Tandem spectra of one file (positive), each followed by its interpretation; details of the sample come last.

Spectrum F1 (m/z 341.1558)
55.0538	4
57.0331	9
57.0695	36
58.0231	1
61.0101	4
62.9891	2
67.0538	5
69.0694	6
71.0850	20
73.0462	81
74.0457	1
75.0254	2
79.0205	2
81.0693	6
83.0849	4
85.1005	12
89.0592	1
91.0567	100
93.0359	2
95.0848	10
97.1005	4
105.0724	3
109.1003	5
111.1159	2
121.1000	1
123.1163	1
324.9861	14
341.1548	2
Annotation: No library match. Formula: undetermined. Small ions: 109.1003 C8H13+, 95.0848 C7H11+, 85.1005 C6H13+, 81.0693 C6H9+, 71.0850 C5H11+, 69.0694 C5H9+, 57.0695 C4H9+, 57.0331 C3H5O+. Retention time: 10.5 min.

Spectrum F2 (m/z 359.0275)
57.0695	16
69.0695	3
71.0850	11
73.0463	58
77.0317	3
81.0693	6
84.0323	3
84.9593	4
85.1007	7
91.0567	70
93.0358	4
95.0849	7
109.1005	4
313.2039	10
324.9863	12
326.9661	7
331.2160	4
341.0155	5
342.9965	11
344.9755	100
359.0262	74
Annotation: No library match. Formula: undetermined. Small ions: 95.0849 C7H11+, 85.1007 C6H13+, 81.0693 C6H9+, 71.0850 C5H11+, 57.0695 C4H9+. Retention time: 10.6 min.

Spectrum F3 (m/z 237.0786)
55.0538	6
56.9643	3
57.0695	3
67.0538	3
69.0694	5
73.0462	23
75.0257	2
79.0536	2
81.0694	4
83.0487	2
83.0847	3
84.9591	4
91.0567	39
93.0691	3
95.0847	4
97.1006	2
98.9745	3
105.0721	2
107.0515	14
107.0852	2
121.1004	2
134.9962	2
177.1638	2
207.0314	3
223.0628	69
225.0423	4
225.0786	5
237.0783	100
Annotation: Likely siloxane background ion. Retention time: 10.6 min.

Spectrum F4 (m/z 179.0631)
56.9645	4
57.0695	10
67.0537	7	C5H7+
68.9819	3
79.0536	7	C6H7+
81.0693	9	C6H9+ loss of C3H2N2S
91.0536	11	C7H7+ loss of C2H4N2S
93.0695	5	C7H9+ loss of C2H2N2S
95.0484	5
95.0850	6
105.0031	5
105.0693	12	C8H9+ loss of CH2N2S
109.0646	5
119.0849	7	C9H11+ loss of N2S
123.0432	3
123.0800	3
133.1006	6
135.0127	6	C7H5NS+•
135.0798	3
136.0209	22	C7H6NS+ loss of C2H5N
137.0957	4
151.0234	3
161.0954	4
164.0396	27	C8H8N2S+•
165.0389	4
167.0548	3
169.0338	7
179.0632	100	C9H11N2S+ (precursor)
Annotation: Tentatively N,N-dimethyl-1,3-benzothiazol-2-amine, CN(C)c1nc2ccccc2s1 or a related isomer (C9H10N2S, [M+H]+). Retention time: 10.6 min.
Ranked candidates for C9H10N2S [M+H]+: 34% N,N-dimethyl-1,3-benzothiazol-2-amine, CN(C)c1nc2ccccc2s1 | 66% not listed

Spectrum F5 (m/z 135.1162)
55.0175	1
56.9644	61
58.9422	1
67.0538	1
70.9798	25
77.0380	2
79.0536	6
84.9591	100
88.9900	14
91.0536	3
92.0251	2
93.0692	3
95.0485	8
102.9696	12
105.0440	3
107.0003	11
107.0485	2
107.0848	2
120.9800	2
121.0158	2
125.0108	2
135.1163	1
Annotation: Best ion formula, uncertain: C10H15+. Another ion of the same compound would help confirm this. Some main peaks are unassigned, so the spectrum may be mixed. Retention time: 10.6 min.

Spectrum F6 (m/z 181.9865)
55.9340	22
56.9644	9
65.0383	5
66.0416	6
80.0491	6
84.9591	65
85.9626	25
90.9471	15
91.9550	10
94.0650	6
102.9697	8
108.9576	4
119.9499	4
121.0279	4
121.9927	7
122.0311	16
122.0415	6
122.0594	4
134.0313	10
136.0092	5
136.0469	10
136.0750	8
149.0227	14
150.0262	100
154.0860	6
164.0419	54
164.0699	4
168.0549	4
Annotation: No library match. Formula: undetermined. Retention time: 10.5 min.

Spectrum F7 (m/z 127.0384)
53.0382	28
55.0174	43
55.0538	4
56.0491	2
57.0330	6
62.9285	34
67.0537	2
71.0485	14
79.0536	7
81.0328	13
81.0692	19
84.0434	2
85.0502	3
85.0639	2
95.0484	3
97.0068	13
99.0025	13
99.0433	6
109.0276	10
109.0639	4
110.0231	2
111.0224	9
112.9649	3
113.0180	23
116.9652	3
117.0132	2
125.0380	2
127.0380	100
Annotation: Composition C6H7O3+; not identified further. Retention time: 10.2 min.

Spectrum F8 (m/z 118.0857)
53.9387	7
55.0174	3
55.0539	43	C4H7+ loss of CH5NO2
55.9340	11
55.9449	8
56.0491	8	C3H6N+ loss of C2H6O2
56.9644	92
57.0569	4
58.0647	71	C3H8N+ loss of C2H4O2
59.0725	63
61.0102	6
65.0381	5	C5H5+ loss of 2 H2O + NH3
70.0645	8	C4H8N+ loss of CH4O2
72.0436	3
72.0802	100	C4H10N+ loss of CH2O2
73.0277	8	C3H5O2+ loss of C2H7N
84.9591	50
85.9625	45
88.0210	8
88.0749	7	C4H10NO+ loss of CH2O
90.0365	5
91.0536	46
92.0570	4
100.0748	3
102.9698	5
103.9729	7
116.0568	8
118.0855	95	C5H12NO2+ (precursor)
Annotation: Best ion formula, uncertain: C5H12NO2+. Retention time: 10.5 min.

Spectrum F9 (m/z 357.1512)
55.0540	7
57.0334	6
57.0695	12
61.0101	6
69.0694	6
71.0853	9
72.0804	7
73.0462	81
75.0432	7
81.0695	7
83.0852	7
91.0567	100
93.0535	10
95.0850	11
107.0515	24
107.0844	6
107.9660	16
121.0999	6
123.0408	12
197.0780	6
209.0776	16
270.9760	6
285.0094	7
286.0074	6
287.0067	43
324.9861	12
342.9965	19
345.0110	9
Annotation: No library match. Formula: undetermined. Small ions: 121.0999 C9H13+, 107.0844 C8H11+, 95.0850 C7H11+, 93.0535 C3H9O3+, 83.0852 C6H11+, 81.0695 C6H9+, 75.0432 C3H7O2+, 72.0804 C4H10N+, 71.0853 C5H11+, 69.0694 C5H9+, 57.0695 C4H9+, 57.0334 C3H5O+, 55.0540 C4H7+. Retention time: 10.6 min.

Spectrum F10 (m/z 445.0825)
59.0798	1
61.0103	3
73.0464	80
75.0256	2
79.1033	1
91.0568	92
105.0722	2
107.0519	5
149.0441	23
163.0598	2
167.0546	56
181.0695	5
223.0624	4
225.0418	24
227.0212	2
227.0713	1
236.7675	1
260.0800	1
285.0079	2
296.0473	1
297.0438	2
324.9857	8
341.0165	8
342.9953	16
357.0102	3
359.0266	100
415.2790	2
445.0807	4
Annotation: Likely siloxane background ion. Retention time: 10.2 min.

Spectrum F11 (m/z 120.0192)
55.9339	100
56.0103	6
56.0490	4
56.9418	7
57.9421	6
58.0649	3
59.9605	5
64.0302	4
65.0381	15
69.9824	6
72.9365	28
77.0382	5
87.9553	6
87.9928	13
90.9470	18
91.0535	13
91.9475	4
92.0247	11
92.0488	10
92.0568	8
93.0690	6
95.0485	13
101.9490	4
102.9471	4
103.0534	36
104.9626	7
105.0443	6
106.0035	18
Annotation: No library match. Formula: undetermined. Mass differences fit CO to 92.0247, CH4O to 87.9928. Small ions: 65.0381 C5H5+. Retention time: 10.4 min.

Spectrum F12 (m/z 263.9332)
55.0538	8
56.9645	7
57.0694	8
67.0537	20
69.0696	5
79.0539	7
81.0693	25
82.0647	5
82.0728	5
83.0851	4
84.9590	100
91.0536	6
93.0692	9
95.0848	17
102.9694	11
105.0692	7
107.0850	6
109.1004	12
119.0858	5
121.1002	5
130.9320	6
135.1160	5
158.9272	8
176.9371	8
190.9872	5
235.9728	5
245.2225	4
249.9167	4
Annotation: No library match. Formula: undetermined. Small ions: 57.0694 C4H9+, 55.0538 C4H7+. Retention time: 10.6 min.

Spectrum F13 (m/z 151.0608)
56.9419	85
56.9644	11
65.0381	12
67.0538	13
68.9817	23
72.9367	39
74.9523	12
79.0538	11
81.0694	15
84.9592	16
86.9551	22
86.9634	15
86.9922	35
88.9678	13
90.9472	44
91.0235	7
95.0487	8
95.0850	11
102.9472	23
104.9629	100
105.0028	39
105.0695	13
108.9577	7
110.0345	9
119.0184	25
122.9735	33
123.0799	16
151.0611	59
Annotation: Best ion formula, uncertain: C6H7N4O+. This spectrum alone may not be enough to confirm it. Some main peaks are unassigned, so the spectrum may be mixed. Retention time: 10.1 min.

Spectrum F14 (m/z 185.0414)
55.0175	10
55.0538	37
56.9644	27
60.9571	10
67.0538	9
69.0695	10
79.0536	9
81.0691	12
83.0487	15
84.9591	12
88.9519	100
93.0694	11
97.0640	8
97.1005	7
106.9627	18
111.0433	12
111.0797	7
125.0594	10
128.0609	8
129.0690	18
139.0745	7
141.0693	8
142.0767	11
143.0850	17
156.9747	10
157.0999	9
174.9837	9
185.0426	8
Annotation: Best ion formula, uncertain: C6H10NaO5+. This spectrum alone may not be enough to confirm it. Some main peaks are unassigned, so the spectrum may be mixed. Retention time: 10.4 min.

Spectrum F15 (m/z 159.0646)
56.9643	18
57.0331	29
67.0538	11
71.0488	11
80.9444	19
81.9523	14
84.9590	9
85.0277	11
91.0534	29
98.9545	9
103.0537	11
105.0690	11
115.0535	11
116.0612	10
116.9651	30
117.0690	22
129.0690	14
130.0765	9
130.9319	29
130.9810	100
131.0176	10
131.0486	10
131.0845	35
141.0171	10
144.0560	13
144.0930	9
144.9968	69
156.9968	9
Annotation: Best ion formula, uncertain: C7H11O4+. Another ion of the same compound would help confirm this. Some main peaks are unassigned, so the spectrum may be mixed. Retention time: 10.2 min.

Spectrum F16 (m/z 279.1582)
56.9644	4
57.0694	13	C4H9+
67.0537	18	C5H7+
69.0694	4	C5H9+
71.0849	8	C5H11+
79.0537	4	C6H7+
81.0693	19	C6H9+
83.0849	4	C6H11+
84.9590	27
93.0692	6	C7H9+
95.0848	16	C7H11+
102.9695	4
107.0849	4
109.1005	6	C8H13+
112.9908	5
123.1158	3
131.0005	4
135.1160	3
143.0007	3
149.0225	100	C8H5O3+
158.9264	8
173.0108	6
176.9374	5
204.9323	4
219.0173	3
219.0563	3
232.9275	10
250.9369	4
Annotation: Ion C16H23O4+, likely [M+H]+ of C16H22O4; structure open. Retention time: 10.2 min.
Ranked candidates for C16H22O4 [M+H]+: 10% Dibutyl phthalate, CCCCOC(=O)c1ccccc1C(=O)OCCCC | 5% Diisobutyl phthalate, CC(C)COC(=O)c1ccccc1C(=O)OCC(C)C | 3% MEHP, CCCCC(CC)COC(=O)c1ccccc1C(=O)O | 82% not listed

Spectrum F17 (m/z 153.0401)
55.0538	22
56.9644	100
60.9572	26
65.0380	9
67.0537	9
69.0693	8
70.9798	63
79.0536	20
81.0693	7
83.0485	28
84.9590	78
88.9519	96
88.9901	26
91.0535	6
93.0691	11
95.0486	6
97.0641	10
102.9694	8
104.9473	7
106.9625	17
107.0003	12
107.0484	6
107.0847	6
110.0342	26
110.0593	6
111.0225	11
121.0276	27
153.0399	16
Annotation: Ion C5H5N4O2+, likely [M+H]+ of C5H4N4O2; structure open. Some main peaks are unassigned, so the spectrum may be mixed. Retention time: 10.1 min.

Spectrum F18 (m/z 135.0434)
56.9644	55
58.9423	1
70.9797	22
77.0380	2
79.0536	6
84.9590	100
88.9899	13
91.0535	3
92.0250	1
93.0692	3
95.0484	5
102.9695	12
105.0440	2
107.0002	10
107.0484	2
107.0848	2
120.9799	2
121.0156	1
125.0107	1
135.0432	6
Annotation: Reads as calcium adduct ion (CaC2H11N2O2+). Retention time: 10.3 min.

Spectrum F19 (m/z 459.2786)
80.9476	4
87.0432	6	C4H7O2+
89.0590	100	C4H9O2+ (piece *CCOCCO)
107.9659	6
113.9657	4
133.0850	44	C6H13O3+ (piece *CCOCCOCCO)
177.1114	7	C8H17O4+ (piece *CCOCCOCCOCCO)
235.0073	11
253.0182	16
267.9276	10
289.2268	4
313.7555	4
Annotation: [M+H]+ of C20H42O11, probably decaethylene glycol, OCCOCCOCCOCCOCCOCCOCCOCCOCCOCCO. Retention time: 10.3 min.
Ranked candidates for C20H42O11 [M+H]+: 88% decaethylene glycol, OCCOCCOCCOCCOCCOCCOCCOCCOCCOCCO | 12% not listed

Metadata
MS platform: Orbitrap Fusion Lumos
Run type: blank
Method: C18 HSS T3, positive mode
Title: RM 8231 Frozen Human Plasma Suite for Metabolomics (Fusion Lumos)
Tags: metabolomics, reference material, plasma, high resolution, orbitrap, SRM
